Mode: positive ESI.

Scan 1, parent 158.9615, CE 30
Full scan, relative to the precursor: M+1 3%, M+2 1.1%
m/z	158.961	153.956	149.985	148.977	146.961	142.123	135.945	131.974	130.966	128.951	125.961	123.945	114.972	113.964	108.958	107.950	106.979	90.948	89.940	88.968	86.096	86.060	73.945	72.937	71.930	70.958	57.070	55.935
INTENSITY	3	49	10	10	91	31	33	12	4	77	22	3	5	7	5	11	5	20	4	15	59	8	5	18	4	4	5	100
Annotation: Reads as inorganic or metal-containing ion. It comes off at 7.7 min.

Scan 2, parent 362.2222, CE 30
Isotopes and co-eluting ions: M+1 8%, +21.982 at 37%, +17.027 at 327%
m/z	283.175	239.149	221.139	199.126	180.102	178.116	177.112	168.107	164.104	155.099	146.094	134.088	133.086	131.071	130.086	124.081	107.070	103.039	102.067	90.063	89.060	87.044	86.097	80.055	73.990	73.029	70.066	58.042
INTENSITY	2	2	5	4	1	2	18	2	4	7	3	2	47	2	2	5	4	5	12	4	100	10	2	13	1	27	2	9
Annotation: Reads as multiply charged ion. Another ion of the same compound would help confirm this. It comes off at 7.7 min.

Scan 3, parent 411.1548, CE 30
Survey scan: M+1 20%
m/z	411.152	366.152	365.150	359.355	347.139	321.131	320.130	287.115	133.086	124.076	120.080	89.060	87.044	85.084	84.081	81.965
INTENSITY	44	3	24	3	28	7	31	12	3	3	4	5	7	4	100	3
assignment	precursor	-	C21H21N2O4+ (loss of CH2O2)	-	C21H19N2O3+ (loss of CH2O2 + H2O)	-	-	C16H17NO4+•	-	-	-	-	C4H7O2+	-	C5H10N+	-
Annotation: Likely Indolelactic acid, O=C(O)C(O)Cc1c[nH]c2ccccc12 (C11H11NO3, [2M+H]+). Likely class: Indoles and derivatives. Another ion of the same compound would help confirm this. It comes off at 7.7 min.

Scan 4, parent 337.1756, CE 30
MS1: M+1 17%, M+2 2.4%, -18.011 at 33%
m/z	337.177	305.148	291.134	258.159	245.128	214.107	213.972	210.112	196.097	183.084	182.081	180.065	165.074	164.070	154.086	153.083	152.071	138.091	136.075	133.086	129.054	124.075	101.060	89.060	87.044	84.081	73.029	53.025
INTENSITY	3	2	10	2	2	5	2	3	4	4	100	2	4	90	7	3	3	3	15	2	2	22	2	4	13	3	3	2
assignment	precursor	-	C15H19N2O4+ (loss of C2H6O)	-	-	C10H16NO4+	-	-	C10H14NO3+	-	C9H12NO3+	-	-	C9H10NO2+	C8H12NO2+	-	-	-	C8H10NO+	-	-	C7H10NO+	-	-	C4H7O2+	-	-	-
Annotation: Likely formula C17H24N2O5 ([M+H]+, ion C17H25N2O5+). A better scan would help confirm this. It comes off at 7.7 min.

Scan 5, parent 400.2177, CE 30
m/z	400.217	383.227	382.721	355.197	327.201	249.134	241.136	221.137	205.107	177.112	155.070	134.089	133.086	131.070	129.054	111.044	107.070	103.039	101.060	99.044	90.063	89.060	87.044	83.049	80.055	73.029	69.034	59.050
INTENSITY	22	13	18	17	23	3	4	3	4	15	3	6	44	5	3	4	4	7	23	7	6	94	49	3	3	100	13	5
assignment	precursor	-	-	C15H31O9+ (loss of CH3NO)	C14H31O8+ (loss of C2H3NO2)	-	-	-	C9H17O5+	C8H17O4+	-	-	C6H13O3+	C6H11O3+	-	C6H7O2+	C4H11O3+	C4H7O3+	C5H9O2+	C5H7O2+	-	C4H9O2+	C4H7O2+	-	-	C3H5O2+	C4H5O+	C3H7O+
Annotation: Ion formula probably C16H34NO10+. The spectrum may be mixed. It comes off at 7.7 min.
Possible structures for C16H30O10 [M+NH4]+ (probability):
  O=C(O)CCOCCOCCOCCOCCOCCOCCC(=O)O 0.38
  O=COCCOCCOCCOCCOCCOCCOCCOC=O (in silico) 0.03
  something else 0.59

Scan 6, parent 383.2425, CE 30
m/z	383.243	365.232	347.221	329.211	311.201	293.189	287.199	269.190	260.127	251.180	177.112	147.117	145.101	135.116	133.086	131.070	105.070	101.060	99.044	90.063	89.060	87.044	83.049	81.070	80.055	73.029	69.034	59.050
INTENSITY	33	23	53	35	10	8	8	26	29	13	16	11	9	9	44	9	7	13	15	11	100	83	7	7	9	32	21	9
assignment	precursor	C21H33O5+ (loss of H2O)	C21H31O4+ (loss of 2 H2O)	C21H29O3+ (loss of 3 H2O)	C21H27O2+ (loss of H8O4)	C21H25O+ (loss of H10O5)	-	C19H25O+	-	C19H23+	-	C11H15+	C11H13+	C10H15+	-	C6H11O3+	C8H9+	C5H9O2+	C5H7O2+	-	-	C4H7O2+	C5H7O+	C6H9+	-	C3H5O2+	C4H5O+	C3H7O+
Annotation: Ion formula probably C21H35O6+. Likely class: Steroids and steroid derivatives. The spectrum may be mixed. It comes off at 7.7 min.

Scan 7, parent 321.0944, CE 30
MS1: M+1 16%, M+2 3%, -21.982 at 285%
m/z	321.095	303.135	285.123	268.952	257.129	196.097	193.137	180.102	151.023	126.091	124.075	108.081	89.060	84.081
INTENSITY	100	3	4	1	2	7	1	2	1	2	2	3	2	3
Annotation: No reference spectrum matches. No formula scored well. Fragments with one fitting formula: 126.091 C7H12NO+, 124.075 C7H10NO+, 108.081 C7H10N+, 89.060 C4H9O2+, 84.081 C5H10N+. It comes off at 7.7 min.

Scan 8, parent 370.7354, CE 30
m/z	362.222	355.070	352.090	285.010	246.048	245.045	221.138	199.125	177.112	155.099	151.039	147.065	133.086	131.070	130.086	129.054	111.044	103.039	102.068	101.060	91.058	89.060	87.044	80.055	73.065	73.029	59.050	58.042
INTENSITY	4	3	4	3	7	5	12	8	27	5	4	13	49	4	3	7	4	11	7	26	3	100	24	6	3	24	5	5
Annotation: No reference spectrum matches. No formula scored well. Fragments with one fitting formula: 147.065 C6H11O4+, 133.086 C6H13O3+, 129.054 C6H9O3+, 103.039 C4H7O3+, 101.060 C5H9O2+, 89.060 C4H9O2+, 87.044 C4H7O2+, 73.029 C3H5O2+. The spectrum may be mixed. It comes off at 7.7 min.

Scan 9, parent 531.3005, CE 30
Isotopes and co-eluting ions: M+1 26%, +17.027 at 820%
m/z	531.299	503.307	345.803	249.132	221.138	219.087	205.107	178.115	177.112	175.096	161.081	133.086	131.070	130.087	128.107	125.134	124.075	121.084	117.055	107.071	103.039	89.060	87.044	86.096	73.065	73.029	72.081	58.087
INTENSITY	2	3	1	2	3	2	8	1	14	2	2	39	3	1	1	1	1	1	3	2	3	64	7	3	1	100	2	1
assignment	precursor	-	-	-	-	-	C9H17O5+	-	C8H17O4+	-	-	C6H13O3+	-	-	-	-	-	-	-	-	-	C4H9O2+	C4H7O2+	-	-	C3H5O2+	-	-
Annotation: Ion formula probably C23H47O13+. It comes off at 7.7 min.
Possible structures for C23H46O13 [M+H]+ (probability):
  O=C(O)CCOCCOCCOCCOCCOCCOCCOCCOCCOCCOCCO 0.11
  O=COCCOCCOCCOCCOCCOCCOCCOCCOCCOCCOCCO (in silico) 0.07
  COC(=O)COCCOCCOCCOCCOCCOCCOCCOCCOCCOCCO 0.06
  something else 0.76

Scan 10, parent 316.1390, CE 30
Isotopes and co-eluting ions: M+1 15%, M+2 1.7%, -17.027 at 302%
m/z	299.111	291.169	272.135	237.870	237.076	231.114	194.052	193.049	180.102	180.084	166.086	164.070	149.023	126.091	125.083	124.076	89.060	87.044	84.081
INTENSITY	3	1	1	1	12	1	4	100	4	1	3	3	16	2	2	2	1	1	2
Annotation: Likely formula C14H18O7 ([M+NH4]+, ion C14H22NO7+). Some main peaks are unassigned, so the spectrum may be mixed. It comes off at 7.7 min.

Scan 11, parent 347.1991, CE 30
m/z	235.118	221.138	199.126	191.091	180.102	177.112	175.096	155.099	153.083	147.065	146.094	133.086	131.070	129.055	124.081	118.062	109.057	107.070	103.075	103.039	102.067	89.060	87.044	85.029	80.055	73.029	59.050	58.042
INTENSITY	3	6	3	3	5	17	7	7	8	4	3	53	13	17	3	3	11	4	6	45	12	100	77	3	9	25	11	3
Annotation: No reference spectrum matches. Tentative formulas, best first: C18H32ClO4+, score 0.11; C16H31N2O4S+, score 0.08. Fragments with one fitting formula: 133.086 C6H13O3+, 131.070 C6H11O3+, 129.055 C6H9O3+, 103.075 C5H11O2+, 103.039 C4H7O3+, 89.060 C4H9O2+, 87.044 C4H7O2+, 73.029 C3H5O2+, 59.050 C3H7O+. The spectrum may be mixed. It comes off at 7.7 min.

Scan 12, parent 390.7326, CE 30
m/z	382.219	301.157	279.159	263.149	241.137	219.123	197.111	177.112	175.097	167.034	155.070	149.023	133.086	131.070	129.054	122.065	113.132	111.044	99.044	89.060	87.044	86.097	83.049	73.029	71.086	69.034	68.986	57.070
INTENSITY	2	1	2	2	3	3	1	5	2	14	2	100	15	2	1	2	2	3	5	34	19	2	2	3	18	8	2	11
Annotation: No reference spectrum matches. No formula scored well. Fragments with one fitting formula: 133.086 C6H13O3+, 89.060 C4H9O2+, 87.044 C4H7O2+, 71.086 C5H11+, 69.034 C4H5O+, 57.070 C4H9+. The spectrum may be mixed. It comes off at 7.7 min.

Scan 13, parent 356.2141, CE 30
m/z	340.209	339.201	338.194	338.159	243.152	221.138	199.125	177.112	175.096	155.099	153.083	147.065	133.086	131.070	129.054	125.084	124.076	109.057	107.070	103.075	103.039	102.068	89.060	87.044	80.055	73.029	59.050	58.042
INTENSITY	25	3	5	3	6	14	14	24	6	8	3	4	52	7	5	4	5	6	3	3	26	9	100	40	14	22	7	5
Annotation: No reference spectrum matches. No formula scored well. Fragments with one fitting formula: 133.086 C6H13O3+, 131.070 C6H11O3+, 124.076 C7H10NO+, 103.039 C4H7O3+, 89.060 C4H9O2+, 87.044 C4H7O2+, 73.029 C3H5O2+, 59.050 C3H7O+. The spectrum may be mixed. It comes off at 7.6 min.

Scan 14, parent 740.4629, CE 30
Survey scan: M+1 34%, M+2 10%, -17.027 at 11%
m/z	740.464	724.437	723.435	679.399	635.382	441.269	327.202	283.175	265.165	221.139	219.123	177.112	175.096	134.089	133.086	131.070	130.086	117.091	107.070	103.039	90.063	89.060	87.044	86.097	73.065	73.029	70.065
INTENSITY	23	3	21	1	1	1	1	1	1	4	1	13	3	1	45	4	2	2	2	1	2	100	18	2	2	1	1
assignment	precursor	-	C32H67O17+ (loss of NH3)	-	-	-	-	-	-	-	-	C8H17O4+ (*CCOCCOCCOCCO)	-	-	C6H13O3+ (*CCOCCOCCO)	C6H11O3+	-	-	-	-	-	C4H9O2+ (*CCOCCO)	C4H7O2+	-	-	-	-
Annotation: Likely HO-PEG16-OH, OCCOCCOCCOCCOCCOCCOCCOCCOCCOCCOCCOCCOCCOCCOCCOCCO (C32H66O17, [M+NH4]+). Likely class: Organooxygen compounds. It comes off at 7.7 min.
Possible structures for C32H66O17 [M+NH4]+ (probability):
  HO-PEG16-OH, OCCOCCOCCOCCOCCOCCOCCOCCOCCOCCOCCOCCOCCOCCOCCOCCO 0.82
  something else 0.18

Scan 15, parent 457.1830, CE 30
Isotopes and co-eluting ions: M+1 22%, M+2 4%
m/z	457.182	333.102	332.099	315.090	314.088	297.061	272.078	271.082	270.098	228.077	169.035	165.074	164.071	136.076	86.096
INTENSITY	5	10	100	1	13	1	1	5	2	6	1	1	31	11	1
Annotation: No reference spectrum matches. No formula scored well. Fragments with one fitting formula: 136.076 C8H10NO+. It comes off at 7.7 min.

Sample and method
Instrument: Thermo Scientific Q Exactive Plus
Repository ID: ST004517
